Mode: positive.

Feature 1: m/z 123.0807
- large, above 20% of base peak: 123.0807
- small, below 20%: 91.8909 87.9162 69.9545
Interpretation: C8H11O+; most likely C8H10O as [M+H]+. No structure assigned. Observed at 6.7 min.

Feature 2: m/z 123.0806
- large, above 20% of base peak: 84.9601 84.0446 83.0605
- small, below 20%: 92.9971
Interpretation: Ion formula probably C8H11O+. This scan alone may not settle the call. Some main peaks are unassigned, so the spectrum may be mixed. Observed at 6.7 min.

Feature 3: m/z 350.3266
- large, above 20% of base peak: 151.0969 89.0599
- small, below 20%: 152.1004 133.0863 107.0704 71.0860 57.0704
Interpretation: [M+NH4]+ of C19H40O4; a weak lead is 2-[2-(2-tridecoxyethoxy)ethoxy]ethanol, CCCCCCCCCCCCCOCCOCCOCCO or something close to it. Observed at 6.8 min.
Structure candidates for C19H40O4 [M+NH4]+, most likely first: 0.50 2-[2-(2-tridecoxyethoxy)ethoxy]ethanol, CCCCCCCCCCCCCOCCOCCOCCO | 0.09 2-[2-(2-tridecan-2-yloxyethoxy)ethoxy]ethanol, CCCCCCCCCCCC(C)OCCOCCOCCO | 0.41 not listed
Peak formulas, by exact mass: 107.0704: C4H11O3+ | 151.0969: C6H15O4+

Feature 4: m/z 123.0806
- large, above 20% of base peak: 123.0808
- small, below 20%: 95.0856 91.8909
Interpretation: C8H11O+; most likely C8H10O as [M+H]+. No structure assigned. This scan alone may not settle the call. Observed at 6.8 min.
Structure candidates for C8H10O [M+H]+, most likely first: 0.24 2-Phenylethanol, OCCc1ccccc1 | 0.08 2-methylidenehepta-3,6-dienal, C=CCC=CC(=C)C=O | 0.06 1-[(2S)-2-ethenylcyclopropyl]prop-2-en-1-one, C=CC(=O)C1CC1C=C | 0.05 2-Methylbenzyl alcohol, Cc1ccccc1CO | 0.04 2-[(E)-but-1-enyl]cycloprop-2-ene-1-carbaldehyde, CCC=CC1=CC1C=O | 0.53 not listed
Peak formulas, by exact mass: 95.0856: C7H11+ loss of CO | 123.0808: precursor

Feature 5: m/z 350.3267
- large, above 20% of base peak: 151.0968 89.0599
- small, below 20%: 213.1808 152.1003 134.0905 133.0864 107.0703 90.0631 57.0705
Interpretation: [M+NH4]+ of C19H40O4; a weak lead is 2-[2-(2-tridecoxyethoxy)ethoxy]ethanol, CCCCCCCCCCCCCOCCOCCOCCO or something close to it. Observed at 6.8 min.
Structure candidates for C19H40O4 [M+NH4]+, most likely first: 0.50 2-[2-(2-tridecoxyethoxy)ethoxy]ethanol, CCCCCCCCCCCCCOCCOCCOCCO | 0.09 2-[2-(2-tridecan-2-yloxyethoxy)ethoxy]ethanol, CCCCCCCCCCCC(C)OCCOCCOCCO | 0.41 not listed
Peak formulas, by exact mass: 107.0703: C4H11O3+ | 151.0968: C6H15O4+

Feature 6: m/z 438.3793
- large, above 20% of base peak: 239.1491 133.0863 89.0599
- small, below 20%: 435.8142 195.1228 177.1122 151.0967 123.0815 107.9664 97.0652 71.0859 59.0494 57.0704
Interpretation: C23H52NO6+; most likely C23H48O6 as [M+NH4]+. No structure assigned. Likely class: Organooxygen compounds. Observed at 6.8 min.
Structure candidates for C23H48O6 [M+NH4]+, most likely first: 0.13 2-[2-[2-[2-(2-tridecoxyethoxy)ethoxy]ethoxy]ethoxy]ethanol, CCCCCCCCCCCCCOCCOCCOCCOCCOCCO | 0.08 CCCCCCCCCCCC(C)OCCOCCOCCOCCOCCO (in silico) | 0.03 CCCCCCCC(CCCCC)OCCOCCOCCOCCOCCO | 0.76 not listed
Peak formulas, by exact mass: 151.0967: C6H15O4+ | 195.1228: C8H19O5+ | 239.1491: C10H23O6+

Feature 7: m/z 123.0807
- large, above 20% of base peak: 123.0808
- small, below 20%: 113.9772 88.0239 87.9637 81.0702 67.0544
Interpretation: Ion formula C8H11O+; adduct and structure open. Observed at 6.9 min.

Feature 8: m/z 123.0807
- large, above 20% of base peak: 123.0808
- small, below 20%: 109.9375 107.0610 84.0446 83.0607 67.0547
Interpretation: Ion formula probably C8H11O+. Observed at 6.9 min.

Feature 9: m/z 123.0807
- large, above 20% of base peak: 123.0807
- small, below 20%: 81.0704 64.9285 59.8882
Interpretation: Ion formula C8H11O+; adduct and structure open. Observed at 6.9 min.

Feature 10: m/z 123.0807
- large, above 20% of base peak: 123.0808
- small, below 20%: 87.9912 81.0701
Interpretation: C8H11O+; most likely C8H10O as [M+H]+. No structure assigned. This scan alone may not settle the call. Observed at 7.0 min.
Structure candidates for C8H10O [M+H]+, most likely first: 0.13 2-Phenylethanol, OCCc1ccccc1 | 0.03 3,4-Xylenol, Cc1ccc(O)cc1C | 0.03 2-Methylbenzyl alcohol, Cc1ccccc1CO | 0.03 2,4-dimethylphenol, Cc1ccc(O)c(C)c1 | 0.78 not listed
Peak formulas, by exact mass: 81.0701: C6H9+ loss of C2H2O | 123.0808: precursor

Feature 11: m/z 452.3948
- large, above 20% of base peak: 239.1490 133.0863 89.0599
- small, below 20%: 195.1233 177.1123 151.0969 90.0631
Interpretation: [M+NH4]+ of C24H50O6; probably CCCCCCCCCCCCCCOCCOCCOCCOCCOCCO or a near isomer. Observed at 7.1 min.
Structure candidates for C24H50O6 [M+NH4]+, most likely first: 0.74 CCCCCCCCCCCCCCOCCOCCOCCOCCOCCO | 0.26 not listed
Peak formulas, by exact mass: 151.0969: C6H15O4+ | 195.1233: C8H19O5+ | 239.1490: C10H23O6+

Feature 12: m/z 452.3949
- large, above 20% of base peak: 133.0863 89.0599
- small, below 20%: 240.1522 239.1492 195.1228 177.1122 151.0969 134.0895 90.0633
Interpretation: [M+NH4]+ of C24H50O6; probably CCCCCCCCCCCCCCOCCOCCOCCOCCOCCO or a near isomer. Observed at 7.1 min.
Structure candidates for C24H50O6 [M+NH4]+, most likely first: 0.73 CCCCCCCCCCCCCCOCCOCCOCCOCCOCCO | 0.27 not listed
Peak formulas, by exact mass: 151.0969: C6H15O4+ | 239.1492: C10H23O6+

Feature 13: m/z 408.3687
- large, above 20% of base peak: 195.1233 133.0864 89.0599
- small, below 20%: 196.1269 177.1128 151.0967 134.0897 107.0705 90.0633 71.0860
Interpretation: [M+NH4]+ of C22H46O5; a weak lead is 2-[2-[2-(2-tetradecoxyethoxy)ethoxy]ethoxy]ethanol, CCCCCCCCCCCCCCOCCOCCOCCOCCO or something close to it. Likely class: Organooxygen compounds. Observed at 7.1 min.
Structure candidates for C22H46O5 [M+NH4]+, most likely first: 0.65 2-[2-[2-(2-tetradecoxyethoxy)ethoxy]ethoxy]ethanol, CCCCCCCCCCCCCCOCCOCCOCCOCCO | 0.35 not listed
Peak formulas, by exact mass: 107.0705: C4H11O3+ | 151.0967: C6H15O4+ | 195.1233: C8H19O5+

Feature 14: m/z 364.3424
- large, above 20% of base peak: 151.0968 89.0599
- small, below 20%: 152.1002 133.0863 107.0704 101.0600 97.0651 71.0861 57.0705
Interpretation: [M+NH4]+ of C20H42O4; a weak lead is 2-[2-(2-tetradecoxyethoxy)ethoxy]ethanol, CCCCCCCCCCCCCCOCCOCCOCCO or something close to it. Likely class: Organooxygen compounds. Observed at 7.1 min.
Structure candidates for C20H42O4 [M+NH4]+, most likely first: 0.59 2-[2-(2-tetradecoxyethoxy)ethoxy]ethanol, CCCCCCCCCCCCCCOCCOCCOCCO | 0.41 not listed
Peak formulas, by exact mass: 107.0704: C4H11O3+ | 151.0968: C6H15O4+

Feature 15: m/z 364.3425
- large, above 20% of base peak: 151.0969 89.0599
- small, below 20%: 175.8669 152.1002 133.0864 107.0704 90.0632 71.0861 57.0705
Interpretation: [M+NH4]+ of C20H42O4; a weak lead is 2-[2-(2-tetradecoxyethoxy)ethoxy]ethanol, CCCCCCCCCCCCCCOCCOCCOCCO or something close to it. Observed at 7.1 min.
Structure candidates for C20H42O4 [M+NH4]+, most likely first: 0.59 2-[2-(2-tetradecoxyethoxy)ethoxy]ethanol, CCCCCCCCCCCCCCOCCOCCOCCO | 0.41 not listed
Peak formulas, by exact mass: 151.0969: C6H15O4+

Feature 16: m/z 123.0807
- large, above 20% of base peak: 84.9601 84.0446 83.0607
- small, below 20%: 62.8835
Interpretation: Ion formula probably C8H11O+. This scan alone may not settle the call. Some main peaks are unassigned, so the spectrum may be mixed. Observed at 7.2 min.

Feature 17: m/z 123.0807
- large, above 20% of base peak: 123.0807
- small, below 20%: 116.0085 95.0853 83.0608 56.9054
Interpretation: C8H11O+; most likely C8H10O as [M+H]+. No structure assigned. Observed at 7.2 min.

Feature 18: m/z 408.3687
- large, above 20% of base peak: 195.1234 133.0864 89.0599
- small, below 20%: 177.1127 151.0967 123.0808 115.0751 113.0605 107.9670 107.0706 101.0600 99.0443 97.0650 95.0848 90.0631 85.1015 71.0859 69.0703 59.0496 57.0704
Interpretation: [M+NH4]+ of C22H46O5; a weak lead is 2-[2-[2-(2-tetradecoxyethoxy)ethoxy]ethoxy]ethanol, CCCCCCCCCCCCCCOCCOCCOCCOCCO or something close to it. Likely class: Organooxygen compounds. Observed at 7.2 min.
Structure candidates for C22H46O5 [M+NH4]+, most likely first: 0.62 2-[2-[2-(2-tetradecoxyethoxy)ethoxy]ethoxy]ethanol, CCCCCCCCCCCCCCOCCOCCOCCOCCO | 0.38 not listed
Peak formulas, by exact mass: 57.0704: C4H9+ | 59.0496: C3H7O+ | 71.0859: C5H11+ | 85.1015: C6H13+ | 97.0650: C6H9O+ | 99.0443: C5H7O2+ | 107.0706: C4H11O3+ | 151.0967: C6H15O4+ | 195.1234: C8H19O5+

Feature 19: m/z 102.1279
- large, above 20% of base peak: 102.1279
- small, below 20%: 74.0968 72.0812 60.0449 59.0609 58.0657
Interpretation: [M+H]+ of C6H15N; best candidate, uncertain: Triethylamine, CCN(CC)CC. Likely class: Organonitrogen compounds. Observed at 7.5 min.
Structure candidates for C6H15N [M+H]+, most likely first: 0.61 Triethylamine, CCN(CC)CC | 0.03 hexylamine, CCCCCCN | 0.36 not listed
Peak formulas, by exact mass: 58.0657: C3H8N+ loss of C3H8 | 72.0812: C4H10N+ loss of C2H6 | 74.0968: C4H12N+ loss of C2H4 | 102.1279: precursor

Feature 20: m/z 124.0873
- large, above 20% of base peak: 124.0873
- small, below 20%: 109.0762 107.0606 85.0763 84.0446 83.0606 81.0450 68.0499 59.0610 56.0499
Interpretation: Ion formula C6H10N3+; adduct and structure open. Observed at 7.5 min.

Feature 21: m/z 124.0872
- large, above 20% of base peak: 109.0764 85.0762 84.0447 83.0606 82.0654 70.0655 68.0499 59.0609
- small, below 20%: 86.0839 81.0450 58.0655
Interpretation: Ion formula C6H10N3+; adduct and structure open. Observed at 7.6 min.
Peak formulas, by exact mass: 58.0655: C3H8N+ loss of C3H2N2 | 59.0609: C2H7N2+ loss of C4H3N | 68.0499: C4H6N+ loss of C2H4N2 | 70.0655: C4H8N+ loss of C2H2N2 | 81.0450: C4H5N2+ loss of C2H5N | 82.0654: C5H8N+ loss of CH2N2 | 83.0606: C4H7N2+ loss of C2H3N | 85.0762: C4H9N2+ loss of C2HN

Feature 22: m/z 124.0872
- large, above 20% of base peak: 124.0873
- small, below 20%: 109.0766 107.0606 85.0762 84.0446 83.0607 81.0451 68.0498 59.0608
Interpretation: Ion formula C6H10N3+; adduct and structure open. Observed at 7.6 min.
Peak formulas, by exact mass: 59.0608: C2H7N2+ loss of C4H3N | 68.0498: C4H6N+ loss of C2H4N2 | 81.0451: C4H5N2+ loss of C2H5N | 83.0607: C4H7N2+ loss of C2H3N | 85.0762: C4H9N2+ loss of C2HN | 107.0606: C6H7N2+ loss of NH3 | 124.0873: precursor

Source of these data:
Organism: Homo sapiens
Acquired on: Q Exactive
This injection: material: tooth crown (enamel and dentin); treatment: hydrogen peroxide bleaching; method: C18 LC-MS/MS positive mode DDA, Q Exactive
Study: phase 3 300 human teeth samples
